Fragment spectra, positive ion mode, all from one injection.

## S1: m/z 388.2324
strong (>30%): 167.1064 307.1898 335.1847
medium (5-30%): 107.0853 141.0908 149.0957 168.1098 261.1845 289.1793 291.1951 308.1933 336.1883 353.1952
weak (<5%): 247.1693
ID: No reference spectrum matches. Ranked ion formulas (unconfirmed): C19H34NO7+ (score 0.80, explains 89%). If C19H34NO7+: assigned ions: 353.1952 C19H29O6+, 335.1847 C19H27O5+, 307.1898 C18H27O4+, 291.1951 C18H27O3+, 289.1793 C18H25O3+, 261.1845 C17H25O2+, 247.1693 C16H23O2+, 167.1064 C10H15O2+, 149.0957 C10H13O+, 141.0908 C8H13O2+, 107.0853 C8H11+. Precursor loses H2O + NH3 to 353.1952. Observed at 239 s.

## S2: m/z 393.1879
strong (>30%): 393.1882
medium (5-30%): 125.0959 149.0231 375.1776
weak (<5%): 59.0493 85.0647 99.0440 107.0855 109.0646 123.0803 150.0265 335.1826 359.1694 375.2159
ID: Tentative composition C19H30NaO7+. This ion alone may not settle the call. Observed at 239 s.
Annotated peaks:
- m/z 393.1882 precursor
- m/z 375.1776 C19H28NaO6+ (loss of H2O)
- m/z 335.1826 C17H28NaO5+ (loss of C2H2O2)
- m/z 149.0231 C8H5O3+
- m/z 123.0803 C8H11O+
- m/z 109.0646 C7H9O+
- m/z 107.0855 C8H11+
- m/z 99.0440 C5H7O2+
- m/z 85.0647 C5H9O+
- m/z 59.0493 C3H7O+

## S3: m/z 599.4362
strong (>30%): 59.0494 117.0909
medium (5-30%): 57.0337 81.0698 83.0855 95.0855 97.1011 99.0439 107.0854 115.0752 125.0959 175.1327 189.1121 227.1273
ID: Tentatively PPG (10), CC(O)COC(C)COC(C)COC(C)COC(C)COC(C)COC(C)COC(C)COC(C)COC(C)CO (C30H62O11, [M+H]+). Observed at 334 s.
Annotated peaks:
- m/z 227.1273 C12H19O4+
- m/z 189.1121 C9H17O4+
- m/z 175.1327 C9H19O3+
- m/z 117.0909 C6H13O2+
- m/z 115.0752 C6H11O2+
- m/z 107.0854 C8H11+
- m/z 99.0439 C5H7O2+
- m/z 97.1011 C7H13+
- m/z 95.0855 C7H11+
- m/z 83.0855 C6H11+
- m/z 81.0698 C6H9+
- m/z 59.0494 C3H7O+
- m/z 57.0337 C3H5O+
Candidates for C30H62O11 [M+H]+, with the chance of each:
- PPG (10), CC(O)COC(C)COC(C)COC(C)COC(C)COC(C)COC(C)COC(C)COC(C)COC(C)CO 56%
- none of these 44%

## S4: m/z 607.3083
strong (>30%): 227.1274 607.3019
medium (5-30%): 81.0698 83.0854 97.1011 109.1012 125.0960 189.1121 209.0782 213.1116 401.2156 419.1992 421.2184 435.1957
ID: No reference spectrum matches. Ranked ion formulas (unconfirmed): C30H48NaO11+ (score 0.25, explains 91%). Low-mass fragments fit 109.1012 C8H13+, 97.1011 C7H13+, 83.0854 C6H11+, 81.0698 C6H9+. Observed at 364 s.

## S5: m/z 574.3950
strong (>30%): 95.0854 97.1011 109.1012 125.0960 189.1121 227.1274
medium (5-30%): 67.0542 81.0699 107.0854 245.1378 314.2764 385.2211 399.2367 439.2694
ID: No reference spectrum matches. Ranked ion formulas (unconfirmed): C30H56NO9+ (score 0.65, explains 88%). If C30H56NO9+: main product ions: 399.2367 C21H35O7+, 385.2211 C20H33O7+, 245.1378 C12H21O5+, 227.1274 C12H19O4+, 189.1121 C9H17O4+, 109.1012 C8H13+, 107.0854 C8H11+, 97.1011 C7H13+, 95.0854 C7H11+, 81.0699 C6H9+, 67.0542 C5H7+. Observed at 388 s.

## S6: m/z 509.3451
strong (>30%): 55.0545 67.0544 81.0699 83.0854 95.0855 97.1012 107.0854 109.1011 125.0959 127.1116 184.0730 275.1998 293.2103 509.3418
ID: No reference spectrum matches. Formula: undetermined. Low-mass fragments fit 127.1116 C8H15O+, 109.1011 C8H13+, 107.0854 C8H11+, 97.1012 C7H13+, 95.0855 C7H11+, 83.0854 C6H11+, 81.0699 C6H9+, 67.0544 C5H7+, 55.0545 C4H7+. Observed at 402 s.

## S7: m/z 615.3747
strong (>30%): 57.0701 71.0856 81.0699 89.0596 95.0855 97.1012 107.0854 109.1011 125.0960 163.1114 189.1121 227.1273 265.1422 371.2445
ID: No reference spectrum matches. Ranked ion formulas (unconfirmed): C33H51N4O7+ (score 0.30, explains 100%); C32H55O11+ (score 0.16, explains 91%). Low-mass fragments fit 163.1114 C11H15O+, 109.1011 C8H13+, 107.0854 C8H11+, 97.1012 C7H13+, 95.0855 C7H11+, 89.0596 C4H9O2+, 81.0699 C6H9+, 71.0856 C5H11+, 57.0701 C4H9+. Observed at 406 s.

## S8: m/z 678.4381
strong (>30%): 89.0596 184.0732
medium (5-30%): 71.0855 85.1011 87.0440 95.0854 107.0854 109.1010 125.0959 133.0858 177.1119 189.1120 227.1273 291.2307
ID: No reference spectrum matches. Formula: undetermined. Low-mass fragments fit 133.0858 C6H13O3+, 109.1010 C8H13+, 107.0854 C8H11+, 95.0854 C7H11+, 89.0596 C4H9O2+, 87.0440 C4H7O2+, 85.1011 C6H13+, 71.0855 C5H11+. Observed at 422 s.

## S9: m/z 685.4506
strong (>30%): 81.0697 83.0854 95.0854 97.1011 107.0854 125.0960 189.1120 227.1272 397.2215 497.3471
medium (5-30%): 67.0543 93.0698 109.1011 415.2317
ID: Tentative composition C37H65O11+. This ion alone may not settle the call. Observed at 464 s.
Annotated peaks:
- m/z 497.3471 C28H49O7+ (loss of C9H16O4)
- m/z 415.2317 C21H35O8+
- m/z 397.2215 C21H33O7+
- m/z 227.1272 C12H19O4+
- m/z 189.1120 C9H17O4+
- m/z 109.1011 C8H13+
- m/z 107.0854 C8H11+
- m/z 97.1011 C7H13+
- m/z 95.0854 C7H11+
- m/z 93.0698 C7H9+
- m/z 83.0854 C6H11+
- m/z 81.0697 C6H9+
- m/z 67.0543 C5H7+

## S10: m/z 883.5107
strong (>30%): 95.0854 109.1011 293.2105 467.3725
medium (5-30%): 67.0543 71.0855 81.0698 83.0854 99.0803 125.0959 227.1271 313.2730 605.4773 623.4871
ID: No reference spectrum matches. Formula: undetermined. Low-mass fragments fit 109.1011 C8H13+, 99.0803 C6H11O+, 95.0854 C7H11+, 83.0854 C6H11+, 81.0698 C6H9+, 71.0855 C5H11+, 67.0543 C5H7+. Observed at 466 s.

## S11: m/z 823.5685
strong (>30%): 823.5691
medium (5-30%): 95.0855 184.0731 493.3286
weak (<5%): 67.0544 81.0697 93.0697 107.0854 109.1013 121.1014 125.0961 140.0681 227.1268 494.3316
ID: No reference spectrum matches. Formula: undetermined. Low-mass fragments fit 109.1013 C8H13+, 107.0854 C8H11+, 95.0855 C7H11+, 93.0697 C7H9+, 81.0697 C6H9+, 67.0544 C5H7+. Observed at 473 s.

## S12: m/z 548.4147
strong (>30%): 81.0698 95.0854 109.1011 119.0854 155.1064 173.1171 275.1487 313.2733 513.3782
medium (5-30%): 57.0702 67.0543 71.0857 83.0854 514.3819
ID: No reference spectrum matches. Ranked ion formulas (unconfirmed): C29H58NO8+ (score 0.84, explains 93%). If C29H58NO8+: fragment formulas: 513.3782 C29H53O7+, 313.2733 C19H37O3+, 275.1487 C13H23O6+, 173.1171 C9H17O3+, 155.1064 C9H15O2+, 119.0854 C9H11+, 109.1011 C8H13+, 95.0854 C7H11+, 83.0854 C6H11+, 81.0698 C6H9+, 71.0857 C5H11+, 67.0543 C5H7+, 57.0702 C4H9+. Precursor loses H2O + NH3 to 513.3782. Observed at 502 s.

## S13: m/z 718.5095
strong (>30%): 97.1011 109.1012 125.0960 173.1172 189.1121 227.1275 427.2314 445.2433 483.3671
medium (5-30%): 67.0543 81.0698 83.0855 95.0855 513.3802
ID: Tentative composition C38H72NO11+. Observed at 532 s.
Annotated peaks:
- m/z 483.3671 C28H51O6+
- m/z 445.2433 C22H37O9+
- m/z 227.1275 C12H19O4+
- m/z 189.1121 C9H17O4+
- m/z 173.1172 C9H17O3+
- m/z 109.1012 C8H13+
- m/z 97.1011 C7H13+
- m/z 95.0855 C7H11+
- m/z 83.0855 C6H11+
- m/z 81.0698 C6H9+
- m/z 67.0543 C5H7+

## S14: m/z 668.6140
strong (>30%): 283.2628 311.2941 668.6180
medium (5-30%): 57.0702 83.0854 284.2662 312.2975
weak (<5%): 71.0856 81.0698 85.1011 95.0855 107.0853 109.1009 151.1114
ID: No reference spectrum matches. Formula: undetermined. Low-mass fragments fit 83.0854 C6H11+, 57.0702 C4H9+. Observed at 562 s.

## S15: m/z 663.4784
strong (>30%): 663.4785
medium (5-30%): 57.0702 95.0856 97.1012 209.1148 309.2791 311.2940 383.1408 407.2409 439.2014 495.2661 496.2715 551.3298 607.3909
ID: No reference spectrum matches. Formula: undetermined. Low-mass fragments fit 97.1012 C7H13+, 95.0856 C7H11+, 57.0702 C4H9+. Observed at 577 s.

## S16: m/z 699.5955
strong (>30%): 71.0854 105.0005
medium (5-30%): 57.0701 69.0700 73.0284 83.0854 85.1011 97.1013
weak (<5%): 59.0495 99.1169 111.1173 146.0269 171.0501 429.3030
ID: C42H83O5S+; most likely C42H82O5S as [M+H]+. No structure assigned. Likely class: Carboxylic acids and derivatives. Observed at 674 s.
Annotated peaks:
- m/z 429.3030 C24H45O4S+
- m/z 105.0005 C3H5O2S+
- m/z 97.1013 C7H13+
- m/z 85.1011 C6H13+
- m/z 83.0854 C6H11+
- m/z 73.0284 C3H5O2+
- m/z 71.0854 C5H11+
- m/z 69.0700 C5H9+
- m/z 57.0701 C4H9+
Candidates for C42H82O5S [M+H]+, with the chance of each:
- octadecyl 3-(3-octadecoxy-3-oxopropyl)sulfinylpropanoate, CCCCCCCCCCCCCCCCCCOC(=O)CCS(=O)CCC(=O)OCCCCCCCCCCCCCCCCCC 30%
- CC(C)CCCCCCCCCCCCCCCOC(=O)CC[S+]([O-])CCC(=O)OCCCCCCCCCCCCCCCC(C)C (in silico) 3%
- none of these 67%

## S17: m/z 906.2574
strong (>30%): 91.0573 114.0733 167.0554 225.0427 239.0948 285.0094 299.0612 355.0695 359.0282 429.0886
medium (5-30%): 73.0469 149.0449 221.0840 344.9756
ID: Reads as siloxane background ion. Observed at 698 s.

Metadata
Source given for the study: built environment
Acquired on: Q Exactive
Run details: material: plastic surface swab; surface location: couch; method: C18 positive ESI Q Exactive Plus; setting: office building; extract: 50% ethanol
Study: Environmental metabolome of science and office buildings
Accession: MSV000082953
